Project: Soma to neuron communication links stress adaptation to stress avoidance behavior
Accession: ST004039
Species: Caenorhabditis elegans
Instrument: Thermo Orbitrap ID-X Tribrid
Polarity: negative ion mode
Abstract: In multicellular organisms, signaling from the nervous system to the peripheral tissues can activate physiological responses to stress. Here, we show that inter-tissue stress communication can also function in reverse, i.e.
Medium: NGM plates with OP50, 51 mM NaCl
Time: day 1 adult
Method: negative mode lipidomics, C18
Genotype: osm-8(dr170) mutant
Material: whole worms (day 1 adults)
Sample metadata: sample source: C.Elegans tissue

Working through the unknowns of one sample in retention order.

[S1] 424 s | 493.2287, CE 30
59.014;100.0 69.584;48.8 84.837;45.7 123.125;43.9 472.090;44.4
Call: Best ion formula, uncertain: C22H37O12-. Another ion of the same compound would help confirm this. Some main peaks are unassigned, so the spectrum may be mixed. The spectrum may be mixed.

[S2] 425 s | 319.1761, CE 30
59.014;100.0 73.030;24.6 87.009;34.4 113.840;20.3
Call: The ion is C15H27O7-. This scan alone may not settle the call. Confidence 0.96. The spectrum may be mixed.
Peak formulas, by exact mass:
- 59.014: C2H3O2-
- 73.030: C3H5O2-
- 87.009: C3H3O3-

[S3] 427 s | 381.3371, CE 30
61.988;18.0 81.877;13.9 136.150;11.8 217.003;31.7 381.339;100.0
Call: Best ion formula, uncertain: C24H45O3-. This scan alone may not settle the call. The spectrum may be mixed.

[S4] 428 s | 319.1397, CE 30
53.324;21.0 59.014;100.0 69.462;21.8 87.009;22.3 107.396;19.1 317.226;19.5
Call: The ion is C14H23O8-. Confidence 0.93. The spectrum may be mixed.
Peak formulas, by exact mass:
- 59.014: C2H3O2-
- 87.009: C3H3O3-

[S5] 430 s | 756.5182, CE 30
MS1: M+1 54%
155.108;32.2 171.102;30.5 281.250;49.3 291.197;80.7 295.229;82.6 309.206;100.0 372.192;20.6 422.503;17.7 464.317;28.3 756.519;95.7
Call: The ion is C41H75NO9P-. Likely class: Glycerophospholipids. Confidence 0.97.
Peak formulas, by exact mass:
- 155.108: C9H15O2-
- 171.102: C9H15O3-
- 291.197: C18H27O3-
- 295.229: C18H31O3-
- 756.519: C41H75NO9P- precursor

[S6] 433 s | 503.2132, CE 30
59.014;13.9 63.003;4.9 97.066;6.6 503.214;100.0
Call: Best ion formula, uncertain: C23H35O12-. Confidence 0.64. The spectrum may be mixed.
Peak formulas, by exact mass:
- 59.014: C2H3O2-
- 97.066: C6H9O-
- 503.214: C23H35O12- precursor

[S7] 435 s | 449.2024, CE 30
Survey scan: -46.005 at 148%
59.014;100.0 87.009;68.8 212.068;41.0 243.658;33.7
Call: Best ion formula, uncertain: C20H33O11-. Confidence 0.72.
Peak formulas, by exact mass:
- 59.014: C2H3O2-
- 87.009: C3H3O3-

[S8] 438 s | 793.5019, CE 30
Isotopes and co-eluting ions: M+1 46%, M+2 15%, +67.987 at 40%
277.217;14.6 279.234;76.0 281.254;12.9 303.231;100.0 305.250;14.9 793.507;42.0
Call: Best ion formula, uncertain: C44H74O10P-. This scan alone may not settle the call.
